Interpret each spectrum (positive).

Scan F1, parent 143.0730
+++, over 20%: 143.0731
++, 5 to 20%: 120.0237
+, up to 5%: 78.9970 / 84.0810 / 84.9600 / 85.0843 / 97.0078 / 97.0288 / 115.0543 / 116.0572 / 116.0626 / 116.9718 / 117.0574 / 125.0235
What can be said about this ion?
Precursor loses HCN to 116.0626. By mass alone: 115.0543 C9H7+. RT = 456 s

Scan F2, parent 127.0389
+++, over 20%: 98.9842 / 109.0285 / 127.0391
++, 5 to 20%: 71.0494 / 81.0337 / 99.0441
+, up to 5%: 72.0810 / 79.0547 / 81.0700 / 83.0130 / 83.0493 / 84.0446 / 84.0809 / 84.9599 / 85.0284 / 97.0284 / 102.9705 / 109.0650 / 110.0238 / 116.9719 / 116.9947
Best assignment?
Precursor loses H2O to 109.0285, CO to 99.0441, CO2 to 83.0493, CH2O2 to 81.0337. By mass alone: 109.0285 C6H5O2+, 99.0441 C5H7O2+, 97.0284 C5H5O2+, 85.0284 C4H5O2+, 83.0493 C5H7O+, 81.0337 C5H5O+, 71.0494 C4H7O+. RT = 457 s

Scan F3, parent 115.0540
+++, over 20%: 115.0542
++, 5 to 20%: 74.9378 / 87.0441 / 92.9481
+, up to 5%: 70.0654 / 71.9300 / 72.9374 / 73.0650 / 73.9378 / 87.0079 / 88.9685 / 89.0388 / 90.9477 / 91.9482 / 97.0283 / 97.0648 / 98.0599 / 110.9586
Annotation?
By mass alone: 89.0388 C7H5+. RT = 456 s

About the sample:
Organism: Solanum lycopersicum
Acquired on: Q Exactive
Material: Roots
Extract: methanol-water (1:1)
Method: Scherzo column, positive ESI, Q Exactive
Study: Tomato Endophyte Positive Mode
